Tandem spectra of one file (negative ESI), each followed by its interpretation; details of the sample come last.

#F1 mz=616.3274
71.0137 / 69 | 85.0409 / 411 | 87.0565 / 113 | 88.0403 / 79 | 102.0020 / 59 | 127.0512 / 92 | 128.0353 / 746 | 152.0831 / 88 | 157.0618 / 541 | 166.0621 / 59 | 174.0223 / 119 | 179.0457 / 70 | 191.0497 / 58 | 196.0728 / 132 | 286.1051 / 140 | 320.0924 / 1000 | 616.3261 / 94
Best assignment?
Small ions: 157.0618 C6H9N2O3-, 128.0353 C5H6NO3-, 127.0512 C5H7N2O2-, 88.0403 C3H6NO2-, 87.0565 C3H7N2O-, 85.0409 C3H5N2O-, 71.0137 C3H3O2-. Collision energy 27.5.

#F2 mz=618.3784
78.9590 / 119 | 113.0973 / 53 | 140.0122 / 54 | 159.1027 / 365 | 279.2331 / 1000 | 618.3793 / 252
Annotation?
Formula candidates: C31H57NO9P- 0.64. If right, neutral C31H58NO9P, [M-H]-. Under C31H57NO9P-: fragments: 279.2331 C18H31O2-, 159.1027 C8H15O3-, 140.0122 C2H7NO4P-, 113.0973 C7H13O-, 78.9590 O3P-. Collision energy 27.5.

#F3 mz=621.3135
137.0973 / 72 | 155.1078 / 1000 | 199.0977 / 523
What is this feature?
Formula candidates: C29H49O14- 0.86. Under C29H49O14-: assigned ions: 199.0977 C10H15O4-, 155.1078 C9H15O2-, 137.0973 C9H13O-. Collision energy 27.5.

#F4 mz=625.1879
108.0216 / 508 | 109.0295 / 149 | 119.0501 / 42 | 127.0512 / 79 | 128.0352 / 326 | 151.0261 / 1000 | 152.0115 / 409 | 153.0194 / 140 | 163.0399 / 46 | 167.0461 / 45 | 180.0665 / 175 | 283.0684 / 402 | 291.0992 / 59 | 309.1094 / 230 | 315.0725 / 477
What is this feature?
Small ions: 128.0352 C5H6NO3-, 127.0512 C5H7N2O2-, 109.0295 C6H5O2-. Collision energy 27.5.

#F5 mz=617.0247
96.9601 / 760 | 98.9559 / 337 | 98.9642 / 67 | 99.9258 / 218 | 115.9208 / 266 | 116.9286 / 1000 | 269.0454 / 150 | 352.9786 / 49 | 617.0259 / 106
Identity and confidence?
Reads as inorganic or metal-containing ion. Collision energy 27.5.

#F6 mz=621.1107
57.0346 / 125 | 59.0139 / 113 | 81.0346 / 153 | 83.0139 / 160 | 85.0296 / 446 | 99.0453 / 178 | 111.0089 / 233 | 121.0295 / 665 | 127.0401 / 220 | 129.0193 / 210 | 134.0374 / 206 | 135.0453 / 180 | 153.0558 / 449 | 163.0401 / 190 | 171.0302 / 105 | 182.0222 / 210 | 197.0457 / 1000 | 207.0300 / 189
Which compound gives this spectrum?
Formula candidates: C27H25O17- 0.80. If right, neutral C27H26O17, [M-H]-. Under C27H25O17-: fragments: 207.0300 C10H7O5-, 197.0457 C9H9O5-, 171.0302 C7H7O5-, 163.0401 C9H7O3-, 153.0558 C8H9O3-, 135.0453 C8H7O2-, 129.0193 C5H5O4-, 127.0401 C6H7O3-, 121.0295 C7H5O2-, 111.0089 C5H3O3-, 99.0453 C5H7O2-, 85.0296 C4H5O2-, 83.0139 C4H3O2-, 81.0346 C5H5O-, 59.0139 C2H3O2-, 57.0346 C3H5O-. Collision energy 27.5.

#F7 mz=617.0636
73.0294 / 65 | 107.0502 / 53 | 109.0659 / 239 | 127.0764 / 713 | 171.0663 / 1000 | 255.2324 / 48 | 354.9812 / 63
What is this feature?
Formula candidates: C15H27N2O20P2- 0.11. Small ions: 171.0663 C8H11O4-, 127.0764 C7H11O2-, 109.0659 C7H9O-, 107.0502 C7H7O-, 73.0294 C3H5O2-. Collision energy 27.5.

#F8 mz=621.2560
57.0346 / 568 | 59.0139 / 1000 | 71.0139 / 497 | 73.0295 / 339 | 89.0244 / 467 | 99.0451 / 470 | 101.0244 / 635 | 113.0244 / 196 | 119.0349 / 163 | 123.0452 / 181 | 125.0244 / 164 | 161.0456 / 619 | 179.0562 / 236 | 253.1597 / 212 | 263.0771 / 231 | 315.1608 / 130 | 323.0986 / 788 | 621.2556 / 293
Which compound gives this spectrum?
Ion formula probably C31H41O13-. Collision energy 27.5.
Peak formulas, by exact mass: 621.2556 C31H41O13- (precursor); 323.0986 C12H19O10-; 315.1608 C19H23O4-; 263.0771 C10H15O8-; 253.1597 C18H21O-; 179.0562 C6H11O6-; 161.0456 C6H9O5-; 125.0244 C6H5O3-; 123.0452 C7H7O2-; 119.0349 C4H7O4-; 113.0244 C5H5O3-; 101.0244 C4H5O3-; 99.0451 C5H7O2-; 89.0244 C3H5O3-; 73.0295 C3H5O2-; 71.0139 C3H3O2-; 59.0139 C2H3O2-; 57.0346 C3H5O-

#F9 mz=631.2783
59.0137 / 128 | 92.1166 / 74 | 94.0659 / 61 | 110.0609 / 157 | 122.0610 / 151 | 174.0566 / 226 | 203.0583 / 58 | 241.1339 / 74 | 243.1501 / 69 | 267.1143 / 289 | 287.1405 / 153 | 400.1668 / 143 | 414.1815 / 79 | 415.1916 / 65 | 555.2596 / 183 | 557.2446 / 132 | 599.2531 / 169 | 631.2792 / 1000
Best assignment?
Losses from the precursor: CH4O to 599.2531. Small ions: 122.0610 C7H8NO-, 110.0609 C6H8NO-, 94.0659 C6H8N-, 59.0137 C2H3O2-. Collision energy 27.5.

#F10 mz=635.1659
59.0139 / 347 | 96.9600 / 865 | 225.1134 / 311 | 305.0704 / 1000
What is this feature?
Formula candidates: C26H35O16S- 0.84. If right, neutral C26H36O16S, [M-H]-. Under C26H35O16S-: peaks explained: 305.0704 C12H17O7S-, 225.1134 C12H17O4-, 96.9600 HO4S-, 59.0139 C2H3O2-. Collision energy 27.5.

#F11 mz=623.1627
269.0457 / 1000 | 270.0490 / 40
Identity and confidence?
C28H31O16-; most likely C27H30O14 as [M+HCOO]-. No structure assigned. Likely class: Isoflavonoids. Collision energy 27.5.
Peak formulas, by exact mass: 269.0457 C15H9O5-

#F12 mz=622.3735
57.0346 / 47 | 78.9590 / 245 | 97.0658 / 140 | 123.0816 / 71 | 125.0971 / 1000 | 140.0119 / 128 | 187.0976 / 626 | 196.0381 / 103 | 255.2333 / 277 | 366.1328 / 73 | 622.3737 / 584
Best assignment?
Tentatively the lipid PE 25:1;O2 (C30H58NO10P, [M-H]-). Collision energy 27.5.
Peak formulas, by exact mass: 622.3737 C30H57NO10P- (precursor); 366.1328 C14H25NO8P-; 255.2333 C16H31O2-; 196.0381 C5H11NO5P-; 187.0976 C9H15O4-; 140.0119 C2H7NO4P-; 125.0971 C8H13O-; 123.0816 C8H11O-; 97.0658 C6H9O-; 78.9590 O3P-; 57.0346 C3H5O-

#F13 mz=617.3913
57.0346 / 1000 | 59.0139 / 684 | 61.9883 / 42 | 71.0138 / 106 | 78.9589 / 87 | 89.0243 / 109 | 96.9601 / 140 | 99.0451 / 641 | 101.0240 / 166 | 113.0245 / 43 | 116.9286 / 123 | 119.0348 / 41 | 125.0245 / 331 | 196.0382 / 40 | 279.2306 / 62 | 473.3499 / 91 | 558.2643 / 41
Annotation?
Formula candidates: C33H53N4O7- 0.19. Small ions: 125.0245 C6H5O3-, 101.0240 C4H5O3-, 99.0451 C5H7O2-, 89.0243 C3H5O3-, 71.0138 C3H3O2-, 59.0139 C2H3O2-, 57.0346 C3H5O-. Collision energy 27.5.

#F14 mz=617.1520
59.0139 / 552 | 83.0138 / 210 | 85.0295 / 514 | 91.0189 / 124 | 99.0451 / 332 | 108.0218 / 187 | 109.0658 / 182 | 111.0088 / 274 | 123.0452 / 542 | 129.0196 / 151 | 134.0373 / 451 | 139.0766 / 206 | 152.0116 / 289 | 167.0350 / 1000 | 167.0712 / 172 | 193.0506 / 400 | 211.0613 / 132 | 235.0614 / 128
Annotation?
Formula candidates: C29H29O15- 0.82. If right, neutral C29H30O15, [M-H]-. Under C29H29O15-: fragment formulas: 235.0614 C12H11O5-, 211.0613 C10H11O5-, 193.0506 C10H9O4-, 167.0712 C9H11O3-, 167.0350 C8H7O4-, 139.0766 C8H11O2-, 129.0196 C5H5O4-, 123.0452 C7H7O2-, 111.0088 C5H3O3-, 109.0658 C7H9O-, 99.0451 C5H7O2-, 85.0295 C4H5O2-, 83.0138 C4H3O2-, 59.0139 C2H3O2-. Collision energy 27.5.

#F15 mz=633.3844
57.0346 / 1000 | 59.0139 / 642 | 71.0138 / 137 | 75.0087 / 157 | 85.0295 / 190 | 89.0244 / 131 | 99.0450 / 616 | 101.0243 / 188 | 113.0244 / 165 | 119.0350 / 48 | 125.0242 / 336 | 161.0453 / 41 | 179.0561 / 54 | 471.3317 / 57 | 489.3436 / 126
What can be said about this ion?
Ion formula probably C32H57O12-. Collision energy 27.5.
Peak formulas, by exact mass: 489.3436 C26H49O8- (C6H8O4 lost); 471.3317 C26H47O7- (C6H10O5 lost); 179.0561 C6H11O6-; 161.0453 C6H9O5-; 125.0242 C6H5O3-; 119.0350 C4H7O4-; 113.0244 C5H5O3-; 101.0243 C4H5O3-; 99.0450 C5H7O2-; 89.0244 C3H5O3-; 85.0295 C4H5O2-; 75.0087 C2H3O3-; 71.0138 C3H3O2-; 59.0139 C2H3O2-; 57.0346 C3H5O-

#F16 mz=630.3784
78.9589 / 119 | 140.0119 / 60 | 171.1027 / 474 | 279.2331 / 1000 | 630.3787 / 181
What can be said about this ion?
Ion formula probably C32H57NO9P-. Collision energy 27.5.
Peak formulas, by exact mass: 630.3787 C32H57NO9P- (precursor); 279.2331 C18H31O2-; 171.1027 C9H15O3-; 140.0119 C2H7NO4P-; 78.9589 O3P-

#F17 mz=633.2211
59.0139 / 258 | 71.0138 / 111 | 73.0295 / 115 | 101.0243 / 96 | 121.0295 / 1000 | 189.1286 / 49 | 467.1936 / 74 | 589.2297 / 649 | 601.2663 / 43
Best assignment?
Losses from the precursor: CO2 to 589.2297. Small ions: 101.0243 C4H5O3-, 73.0295 C3H5O2-, 71.0138 C3H3O2-, 59.0139 C2H3O2-. Collision energy 27.5.

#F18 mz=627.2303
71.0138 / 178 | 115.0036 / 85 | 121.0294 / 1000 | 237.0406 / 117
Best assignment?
Ion formula probably C29H39O15-. Collision energy 27.5.
Peak formulas, by exact mass: 237.0406 C11H9O6-; 121.0294 C7H5O2-; 115.0036 C4H3O4-; 71.0138 C3H3O2-

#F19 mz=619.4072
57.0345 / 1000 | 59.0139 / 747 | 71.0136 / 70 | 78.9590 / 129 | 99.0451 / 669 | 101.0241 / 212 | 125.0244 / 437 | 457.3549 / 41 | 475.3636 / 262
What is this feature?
Formula candidates: C33H55N4O7- 0.32. Small ions: 125.0244 C6H5O3-, 101.0241 C4H5O3-, 99.0451 C5H7O2-, 71.0136 C3H3O2-, 59.0139 C2H3O2-, 57.0345 C3H5O-. Collision energy 27.5.

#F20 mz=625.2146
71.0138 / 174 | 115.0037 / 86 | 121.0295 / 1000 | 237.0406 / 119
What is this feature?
Ion formula probably C29H37O15-. Collision energy 27.5.
Peak formulas, by exact mass: 237.0406 C11H9O6-; 121.0295 C7H5O2-; 115.0037 C4H3O4-; 71.0138 C3H3O2-

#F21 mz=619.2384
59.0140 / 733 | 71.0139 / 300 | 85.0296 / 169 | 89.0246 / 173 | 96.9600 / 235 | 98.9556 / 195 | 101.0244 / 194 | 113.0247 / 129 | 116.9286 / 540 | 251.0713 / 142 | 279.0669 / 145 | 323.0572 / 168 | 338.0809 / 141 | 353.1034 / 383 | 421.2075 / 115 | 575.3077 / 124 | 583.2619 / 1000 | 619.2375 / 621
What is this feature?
Ion formula probably C31H39O13-. Collision energy 27.5.

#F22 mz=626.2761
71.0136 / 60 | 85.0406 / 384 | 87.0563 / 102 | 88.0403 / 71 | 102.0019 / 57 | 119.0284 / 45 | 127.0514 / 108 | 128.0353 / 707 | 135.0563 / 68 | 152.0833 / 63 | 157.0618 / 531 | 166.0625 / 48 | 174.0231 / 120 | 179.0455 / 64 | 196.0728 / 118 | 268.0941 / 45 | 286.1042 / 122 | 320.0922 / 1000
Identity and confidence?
Small ions: 157.0618 C6H9N2O3-, 128.0353 C5H6NO3-, 127.0514 C5H7N2O2-, 88.0403 C3H6NO2-, 87.0563 C3H7N2O-, 85.0406 C3H5N2O-, 71.0136 C3H3O2-. Collision energy 27.5.

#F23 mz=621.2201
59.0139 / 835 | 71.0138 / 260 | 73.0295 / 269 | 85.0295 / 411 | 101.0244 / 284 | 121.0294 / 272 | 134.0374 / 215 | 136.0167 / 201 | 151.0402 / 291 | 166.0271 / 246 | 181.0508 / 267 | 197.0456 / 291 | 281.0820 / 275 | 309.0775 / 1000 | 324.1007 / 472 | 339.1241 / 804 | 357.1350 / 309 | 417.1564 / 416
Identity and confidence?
Ion formula probably C30H37O14-. Collision energy 27.5.
Peak formulas, by exact mass: 417.1564 C22H25O8-; 357.1350 C20H21O6-; 339.1241 C20H19O5-; 324.1007 C19H16O5-•; 309.0775 C18H13O5-; 281.0820 C17H13O4-; 197.0456 C9H9O5-; 181.0508 C9H9O4-; 166.0271 C8H6O4-•; 151.0402 C8H7O3-; 136.0167 C7H4O3-•; 134.0374 C8H6O2-•; 121.0294 C7H5O2-; 101.0244 C4H5O3-; 85.0295 C4H5O2-; 73.0295 C3H5O2-; 71.0138 C3H3O2-; 59.0139 C2H3O2-

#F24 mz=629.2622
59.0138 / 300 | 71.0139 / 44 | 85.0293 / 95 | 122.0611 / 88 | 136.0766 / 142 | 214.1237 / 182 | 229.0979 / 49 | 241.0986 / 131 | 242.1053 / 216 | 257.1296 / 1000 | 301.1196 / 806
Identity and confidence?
Ion formula probably C34H37N4O8-. Collision energy 27.5.
Peak formulas, by exact mass: 301.1196 C16H17N2O4-; 257.1296 C15H17N2O2-; 242.1053 C14H14N2O2-•; 241.0986 C14H13N2O2-; 229.0979 C13H13N2O2-; 214.1237 C14H16NO-; 136.0766 C8H10NO-; 122.0611 C7H8NO-; 85.0293 C4H5O2-; 71.0139 C3H3O2-; 59.0138 C2H3O2-

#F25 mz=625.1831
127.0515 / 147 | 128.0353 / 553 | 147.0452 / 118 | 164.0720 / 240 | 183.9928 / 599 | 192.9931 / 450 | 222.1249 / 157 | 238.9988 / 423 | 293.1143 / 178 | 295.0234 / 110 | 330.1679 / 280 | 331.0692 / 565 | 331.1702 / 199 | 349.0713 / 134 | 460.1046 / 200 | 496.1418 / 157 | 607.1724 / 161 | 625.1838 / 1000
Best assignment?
Losses from the precursor: H2O to 607.1724, C5H7NO3 to 496.1418. Small ions: 128.0353 C5H6NO3-, 127.0515 C5H7N2O2-. Collision energy 27.5.

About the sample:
Species named by the depositors: Glycine max
MS platform: Q Exactive
Dataset: Reference metabolome of Glycine max, several tissues, redundant spectra removed
